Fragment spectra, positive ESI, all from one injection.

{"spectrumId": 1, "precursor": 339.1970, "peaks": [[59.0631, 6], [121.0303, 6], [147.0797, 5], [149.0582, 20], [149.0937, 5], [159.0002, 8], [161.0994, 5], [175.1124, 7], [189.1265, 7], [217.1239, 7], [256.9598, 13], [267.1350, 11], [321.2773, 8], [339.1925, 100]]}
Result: Not annotated. Observed at 1.4 min.

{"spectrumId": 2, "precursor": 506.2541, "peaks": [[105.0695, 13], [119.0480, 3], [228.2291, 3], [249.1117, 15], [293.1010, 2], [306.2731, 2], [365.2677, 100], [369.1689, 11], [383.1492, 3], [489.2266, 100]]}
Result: Ion formula probably C30H36NO6+. Observed at 1.4 min.
Peaks:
- 105.0695: C8H9+
- 249.1117: C14H17O4+
- 369.1689: C22H25O5+
- 489.2266: C30H33O6+ (NH3 lost)

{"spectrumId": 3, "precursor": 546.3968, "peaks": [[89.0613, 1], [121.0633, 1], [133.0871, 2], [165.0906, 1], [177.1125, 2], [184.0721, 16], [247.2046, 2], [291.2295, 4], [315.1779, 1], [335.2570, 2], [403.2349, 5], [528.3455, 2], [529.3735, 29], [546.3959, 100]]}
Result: Precursor loses NH3 to 529.3735. Observed at 1.4 min.

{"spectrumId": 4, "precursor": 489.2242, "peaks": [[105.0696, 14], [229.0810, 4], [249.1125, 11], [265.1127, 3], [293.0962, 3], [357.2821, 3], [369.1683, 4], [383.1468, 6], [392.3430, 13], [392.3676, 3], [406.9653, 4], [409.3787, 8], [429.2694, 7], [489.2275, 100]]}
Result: Fragments with one fitting formula: 105.0696 C8H9+. Observed at 1.4 min.

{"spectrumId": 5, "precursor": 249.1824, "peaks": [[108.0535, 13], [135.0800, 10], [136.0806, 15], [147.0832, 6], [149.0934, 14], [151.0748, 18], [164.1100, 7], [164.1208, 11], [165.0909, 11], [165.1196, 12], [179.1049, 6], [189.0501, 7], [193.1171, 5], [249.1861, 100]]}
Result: Ion formula probably C16H25O2+. This scan alone may not settle the call. Observed at 1.5 min.

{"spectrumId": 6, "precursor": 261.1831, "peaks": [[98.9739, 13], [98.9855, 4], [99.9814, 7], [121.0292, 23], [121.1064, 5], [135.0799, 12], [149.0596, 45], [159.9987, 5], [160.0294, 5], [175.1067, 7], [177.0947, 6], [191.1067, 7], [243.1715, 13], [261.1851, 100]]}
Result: Tentative formulas, best first: C17H25O2+ (36% of fragment height). Assuming C17H25O2+: fragment formulas: 191.1067 C12H15O2+, 149.0596 C9H9O2+, 135.0799 C9H11O+, 121.0292 C7H5O2+. Observed at 1.5 min.

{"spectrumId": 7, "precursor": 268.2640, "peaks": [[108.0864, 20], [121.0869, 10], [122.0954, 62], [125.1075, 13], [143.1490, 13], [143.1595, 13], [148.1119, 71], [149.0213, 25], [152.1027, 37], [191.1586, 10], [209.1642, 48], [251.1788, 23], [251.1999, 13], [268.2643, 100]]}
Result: No annotation. Observed at 1.5 min.

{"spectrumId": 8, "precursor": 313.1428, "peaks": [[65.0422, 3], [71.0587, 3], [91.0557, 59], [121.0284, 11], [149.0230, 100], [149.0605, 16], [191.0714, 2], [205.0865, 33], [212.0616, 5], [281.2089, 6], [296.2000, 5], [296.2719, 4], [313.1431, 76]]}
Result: [M+H]+ of C19H20O4; probably Benzyl butyl phthalate, CCCCOC(=O)c1ccccc1C(=O)OCc1ccccc1 or a near isomer. Observed at 1.5 min.
Possible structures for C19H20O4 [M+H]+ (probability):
- Benzyl butyl phthalate, CCCCOC(=O)c1ccccc1C(=O)OCc1ccccc1 (71%)
- not listed (29%)
Peaks:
- 121.0284: C7H5O2+
- 149.0230: C8H5O3+
- 149.0605: C9H9O2+
- 205.0865: C12H13O3+
- 313.1431: precursor

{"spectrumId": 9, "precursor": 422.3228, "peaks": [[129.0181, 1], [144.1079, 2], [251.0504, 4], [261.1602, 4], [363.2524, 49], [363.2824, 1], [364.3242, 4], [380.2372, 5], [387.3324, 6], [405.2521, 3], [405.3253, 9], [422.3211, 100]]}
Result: Tentative formulas, best first: C25H44NO4+ (43% of fragment height). Precursor loses C3H9N to 363.2524. Observed at 1.5 min.

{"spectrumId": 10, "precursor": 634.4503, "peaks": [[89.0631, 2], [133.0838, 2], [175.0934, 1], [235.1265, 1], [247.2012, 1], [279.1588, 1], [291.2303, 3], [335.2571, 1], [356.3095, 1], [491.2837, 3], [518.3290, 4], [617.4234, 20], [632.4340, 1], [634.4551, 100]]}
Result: Tentatively Nonoxynol-9, CCCCCCCCCc1ccc(OCCOCCOCCOCCOCCOCCOCCOCCOCCO)cc1 (C33H60O10, [M+NH4]+). Observed at 1.5 min.
Possible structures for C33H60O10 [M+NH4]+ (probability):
- Nonoxynol-9, CCCCCCCCCc1ccc(OCCOCCOCCOCCOCCOCCOCCOCCOCCO)cc1 (54%)
- CCC(C)CCC(CC)c1ccc(OCCOCCOCCOCCOCCOCCOCCOCCOCCO)cc1 (7%)
- CCC(C)CC(C)(CC)c1ccc(OCCOCCOCCOCCOCCOCCOCCOCCOCCO)cc1 (6%)
- CCCCCCC(C)(C)c1ccc(OCCOCCOCCOCCOCCOCCOCCOCCOCCO)cc1 (4%)
- not listed (29%)
Peaks:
- 279.1588: C16H23O4+
- 291.2303: C19H31O2+
- 335.2571: C21H35O3+
- 491.2837: C24H43O10+
- 617.4234: C33H61O10+ (NH3 lost)
- 634.4551: precursor

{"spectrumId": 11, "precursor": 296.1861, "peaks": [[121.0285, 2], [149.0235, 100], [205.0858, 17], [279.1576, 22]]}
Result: Tentatively Dibutyl phthalate, CCCCOC(=O)c1ccccc1C(=O)OCCCC or a related isomer (C16H22O4, [M+NH4]+). Observed at 1.5 min.
Possible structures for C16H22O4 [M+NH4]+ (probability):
- Dibutyl phthalate, CCCCOC(=O)c1ccccc1C(=O)OCCCC (53%)
- Diisobutyl phthalate, CC(C)COC(=O)c1ccccc1C(=O)OCC(C)C (3%)
- not listed (44%)
Peaks:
- 149.0235: C8H5O3+
- 279.1576: C16H23O4+ (NH3 lost)

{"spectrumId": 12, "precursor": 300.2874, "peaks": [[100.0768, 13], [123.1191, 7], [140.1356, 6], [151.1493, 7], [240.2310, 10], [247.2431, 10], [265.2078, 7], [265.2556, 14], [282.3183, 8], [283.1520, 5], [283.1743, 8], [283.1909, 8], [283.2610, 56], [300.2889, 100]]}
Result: Ion formula C18H38NO2+; adduct and structure open. This scan alone may not settle the call. Observed at 1.5 min.

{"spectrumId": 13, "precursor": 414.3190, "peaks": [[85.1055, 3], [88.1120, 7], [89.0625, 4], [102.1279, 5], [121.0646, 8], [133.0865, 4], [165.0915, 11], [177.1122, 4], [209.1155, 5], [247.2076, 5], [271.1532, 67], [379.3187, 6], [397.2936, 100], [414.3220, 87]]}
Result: Ion formula C23H44NO5+; adduct and structure open. This scan alone may not settle the call. Observed at 1.6 min.
Peaks:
- 121.0646: C8H9O+
- 165.0915: C10H13O2+
- 271.1532: C14H23O5+
- 397.2936: C23H41O5+ (NH3 lost)
- 414.3220: precursor

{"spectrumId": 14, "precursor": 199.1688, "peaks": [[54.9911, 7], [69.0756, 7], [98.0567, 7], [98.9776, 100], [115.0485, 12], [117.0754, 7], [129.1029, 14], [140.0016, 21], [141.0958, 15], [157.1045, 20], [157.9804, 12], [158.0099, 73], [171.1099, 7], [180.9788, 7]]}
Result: Fragments with one fitting formula: 129.1029 C6H13N2O+. Observed at 1.6 min.

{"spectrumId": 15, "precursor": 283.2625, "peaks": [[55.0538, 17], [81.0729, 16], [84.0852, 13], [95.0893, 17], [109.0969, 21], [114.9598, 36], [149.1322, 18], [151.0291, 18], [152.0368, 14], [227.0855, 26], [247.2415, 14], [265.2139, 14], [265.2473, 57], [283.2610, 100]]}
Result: Ion formula probably C18H35O2+. Observed at 1.6 min.

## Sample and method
Species: Mus musculus
Study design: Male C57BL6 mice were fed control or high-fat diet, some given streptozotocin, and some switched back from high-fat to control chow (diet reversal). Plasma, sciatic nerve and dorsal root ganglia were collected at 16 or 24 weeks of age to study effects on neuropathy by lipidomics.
Treatment: high-fat diet plus streptozotocin
Strain: C57BL/6
Material: dorsal root ganglia
Time: 16 weeks of age
Title: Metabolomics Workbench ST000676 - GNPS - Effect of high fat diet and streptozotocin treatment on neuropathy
